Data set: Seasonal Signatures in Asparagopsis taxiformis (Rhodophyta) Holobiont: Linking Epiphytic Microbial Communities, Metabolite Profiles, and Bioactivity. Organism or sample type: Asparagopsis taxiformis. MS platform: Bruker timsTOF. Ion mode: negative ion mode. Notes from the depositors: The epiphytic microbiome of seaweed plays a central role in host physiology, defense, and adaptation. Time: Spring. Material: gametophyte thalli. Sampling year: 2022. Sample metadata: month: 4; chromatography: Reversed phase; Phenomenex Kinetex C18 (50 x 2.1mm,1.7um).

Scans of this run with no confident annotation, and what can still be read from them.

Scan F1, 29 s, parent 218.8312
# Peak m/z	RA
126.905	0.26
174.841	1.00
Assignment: Likely inorganic or metal-containing ion. Estimated probability 0.80.

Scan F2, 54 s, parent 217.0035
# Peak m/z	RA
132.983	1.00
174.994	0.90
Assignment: Likely inorganic or metal-containing ion. A better scan would help confirm this. Estimated probability 0.78.

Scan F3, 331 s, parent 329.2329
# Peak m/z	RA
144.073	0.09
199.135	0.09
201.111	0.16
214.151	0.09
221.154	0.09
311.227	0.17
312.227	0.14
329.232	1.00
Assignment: Composition C18H33O5-; not identified further. A better scan would help confirm this.

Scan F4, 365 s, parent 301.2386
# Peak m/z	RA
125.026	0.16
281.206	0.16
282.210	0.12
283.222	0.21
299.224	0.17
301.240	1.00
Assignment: Ion C17H33O4-, likely [M-H]- of C17H34O4; structure open.

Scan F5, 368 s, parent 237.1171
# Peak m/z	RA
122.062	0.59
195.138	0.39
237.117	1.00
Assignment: Best ion formula, uncertain: C11H15N4O2-. The selected precursor is its M+2 isotope peak. Estimated probability 0.51.

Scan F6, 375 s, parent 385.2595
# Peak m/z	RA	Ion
265.254	0.41	C18H33O-
309.244	1.00	C19H33O3- loss of C2H4O3
310.248	0.19
385.262	0.60	C21H37O6- (precursor)
Assignment: Ion C21H37O6-, likely [M-H]- of C21H38O6; structure open. Estimated probability 0.90.

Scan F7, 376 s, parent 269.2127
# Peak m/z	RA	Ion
251.201	0.43	C16H27O2- loss of H2O
252.205	0.25
269.212	1.00	C16H29O3- (precursor)
Assignment: Composition C16H29O3-; not identified further. A better scan would help confirm this. Estimated probability 0.97.

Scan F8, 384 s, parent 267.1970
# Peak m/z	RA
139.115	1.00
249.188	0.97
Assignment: Composition C16H27O3-; not identified further. A better scan would help confirm this. Some main peaks are unassigned, so the spectrum may be mixed.

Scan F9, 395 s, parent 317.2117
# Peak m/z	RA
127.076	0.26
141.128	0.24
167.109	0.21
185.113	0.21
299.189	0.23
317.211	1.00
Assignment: Composition C20H29O3-; not identified further. A better scan would help confirm this.

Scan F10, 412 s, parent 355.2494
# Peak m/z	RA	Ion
297.244	1.00	C18H33O3- loss of C2H2O2
298.242	0.13
Assignment: Composition C20H35O5-; not identified further. Estimated probability 0.99.

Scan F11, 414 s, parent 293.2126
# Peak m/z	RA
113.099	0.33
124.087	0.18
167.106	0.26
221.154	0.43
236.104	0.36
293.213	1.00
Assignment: Composition C18H29O3-; not identified further. A better scan would help confirm this.

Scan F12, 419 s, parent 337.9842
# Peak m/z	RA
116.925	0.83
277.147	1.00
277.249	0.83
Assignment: Likely multiply charged ion. This ion alone may not settle the call. Estimated probability 0.90.

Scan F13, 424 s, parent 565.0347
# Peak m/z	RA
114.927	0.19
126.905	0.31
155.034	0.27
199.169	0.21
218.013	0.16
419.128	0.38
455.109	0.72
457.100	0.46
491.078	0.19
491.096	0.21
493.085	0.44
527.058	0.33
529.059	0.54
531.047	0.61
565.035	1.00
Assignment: Losses from the precursor: H2S to 531.047, HCl to 529.059.

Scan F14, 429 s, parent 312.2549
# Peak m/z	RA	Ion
126.904	0.08
171.103	0.07	C9H15O3-
183.012	0.19
222.074	0.06
239.240	0.07
250.255	0.08
268.266	1.00	C17H34NO- loss of CO2
269.264	0.10
312.254	0.63	C18H34NO3- (precursor)
Assignment: Tentatively N-palmitoylglycine, CCCCCCCCCCCCCCCC(=O)NCC(=O)O or a related isomer (C18H35NO3, [M-H]-). Estimated probability 0.57.
Candidates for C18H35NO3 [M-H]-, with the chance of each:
  N-palmitoylglycine, CCCCCCCCCCCCCCCC(=O)NCC(=O)O: 0.57
  2-(dodecanoylamino)-4-methylpentanoic acid, CCCCCCCCCCCC(=O)NC(CC(C)C)C(=O)O: 0.04
  not listed: 0.39

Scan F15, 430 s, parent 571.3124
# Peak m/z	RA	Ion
126.904	0.09
253.090	0.11
275.202	1.00	C18H27O2-
276.206	0.31
Assignment: Best ion formula, uncertain: C29H47O11-. Estimated probability 0.72.
Candidates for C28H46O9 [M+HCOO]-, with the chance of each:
  Butyrolactol A, CC(CC=CC=CCCC=CC=CCCC(C)(C)C)C(O)C(O)C(O)C(O)C(O)C1OC(=O)C(O)C1O: 0.18
  not listed: 0.82

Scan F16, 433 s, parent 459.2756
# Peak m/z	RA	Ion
126.905	0.19
157.050	0.55	C7H9O4-
175.063	0.62
257.230	0.18
301.218	1.00	C20H29O2-
302.223	0.34
417.287	0.18
Assignment: Best ion formula, uncertain: C27H39O6-. A better scan would help confirm this. Estimated probability 0.85.

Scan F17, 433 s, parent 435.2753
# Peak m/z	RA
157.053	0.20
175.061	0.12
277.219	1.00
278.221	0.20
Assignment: Best ion formula, uncertain: C25H39O6-. A better scan would help confirm this.

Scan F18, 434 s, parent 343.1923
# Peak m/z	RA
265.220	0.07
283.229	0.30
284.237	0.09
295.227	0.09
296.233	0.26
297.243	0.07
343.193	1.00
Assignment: Best ion formula, uncertain: C21H27O4-. A better scan would help confirm this.

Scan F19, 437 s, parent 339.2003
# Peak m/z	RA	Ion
152.463	0.10
183.012	0.13	C8H7O3S-
295.228	0.30	C18H31O3- loss of CS
339.202	1.00	C19H31O3S- (precursor)
Assignment: Best ion formula, uncertain: C19H31O3S-. A better scan would help confirm this. Estimated probability 0.70.
